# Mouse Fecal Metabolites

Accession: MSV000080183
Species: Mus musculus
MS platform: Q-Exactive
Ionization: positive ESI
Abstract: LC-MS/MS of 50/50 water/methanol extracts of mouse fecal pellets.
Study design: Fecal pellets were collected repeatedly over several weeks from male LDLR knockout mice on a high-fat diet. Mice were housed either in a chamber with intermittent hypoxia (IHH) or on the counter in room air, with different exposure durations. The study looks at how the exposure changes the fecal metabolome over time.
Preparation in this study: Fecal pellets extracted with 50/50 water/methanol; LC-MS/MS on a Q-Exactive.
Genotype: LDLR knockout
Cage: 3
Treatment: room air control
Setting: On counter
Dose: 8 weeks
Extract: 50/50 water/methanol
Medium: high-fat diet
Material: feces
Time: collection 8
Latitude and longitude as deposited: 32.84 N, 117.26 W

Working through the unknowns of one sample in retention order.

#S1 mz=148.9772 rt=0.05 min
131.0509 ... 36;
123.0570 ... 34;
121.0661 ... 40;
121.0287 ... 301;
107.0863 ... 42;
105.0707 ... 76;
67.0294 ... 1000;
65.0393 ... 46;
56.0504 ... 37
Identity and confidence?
No confident match or formula.

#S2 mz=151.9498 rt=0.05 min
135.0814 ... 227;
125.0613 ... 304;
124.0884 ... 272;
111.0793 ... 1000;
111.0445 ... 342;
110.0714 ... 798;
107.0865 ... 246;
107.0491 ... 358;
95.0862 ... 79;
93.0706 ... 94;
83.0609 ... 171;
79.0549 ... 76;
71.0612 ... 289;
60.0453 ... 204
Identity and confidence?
Reads as inorganic or metal-containing ion. A better scan would help confirm this.

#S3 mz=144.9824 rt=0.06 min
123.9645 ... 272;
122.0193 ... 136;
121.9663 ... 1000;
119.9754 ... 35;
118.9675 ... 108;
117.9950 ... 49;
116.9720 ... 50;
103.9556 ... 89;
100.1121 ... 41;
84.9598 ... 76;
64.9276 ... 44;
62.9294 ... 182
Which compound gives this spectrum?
Reads as inorganic or metal-containing ion.

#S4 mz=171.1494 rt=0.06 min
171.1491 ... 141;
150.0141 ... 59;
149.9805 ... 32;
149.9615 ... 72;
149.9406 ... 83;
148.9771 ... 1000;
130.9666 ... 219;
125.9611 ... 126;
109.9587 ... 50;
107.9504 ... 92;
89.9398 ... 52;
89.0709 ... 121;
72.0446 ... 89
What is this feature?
Ion formula C9H19N2O+; adduct and structure open. A better scan would help confirm this. Some main peaks are unassigned, so the spectrum may be mixed.

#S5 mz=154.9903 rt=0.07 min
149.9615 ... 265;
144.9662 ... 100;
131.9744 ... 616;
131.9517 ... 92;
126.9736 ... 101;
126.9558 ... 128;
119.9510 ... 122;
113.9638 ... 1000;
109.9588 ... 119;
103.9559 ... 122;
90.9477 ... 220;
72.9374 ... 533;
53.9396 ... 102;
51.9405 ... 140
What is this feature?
Reads as inorganic or metal-containing ion.

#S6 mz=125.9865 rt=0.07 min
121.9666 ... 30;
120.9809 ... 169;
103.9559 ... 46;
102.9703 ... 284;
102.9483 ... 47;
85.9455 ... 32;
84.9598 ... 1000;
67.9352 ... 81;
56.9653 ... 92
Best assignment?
Reads as calcium adduct ion (CaC3H4NO2+).

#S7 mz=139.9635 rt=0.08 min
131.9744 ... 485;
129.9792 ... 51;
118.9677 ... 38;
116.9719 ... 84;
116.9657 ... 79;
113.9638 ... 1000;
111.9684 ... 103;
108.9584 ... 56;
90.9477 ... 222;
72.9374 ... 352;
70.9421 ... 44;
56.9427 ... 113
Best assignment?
Reads as inorganic or metal-containing ion.

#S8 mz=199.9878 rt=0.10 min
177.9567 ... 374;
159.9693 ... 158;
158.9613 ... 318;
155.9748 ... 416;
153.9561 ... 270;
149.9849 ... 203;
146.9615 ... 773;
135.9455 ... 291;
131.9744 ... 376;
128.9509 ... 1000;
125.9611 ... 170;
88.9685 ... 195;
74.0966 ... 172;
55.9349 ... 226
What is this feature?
Reads as inorganic or metal-containing ion.
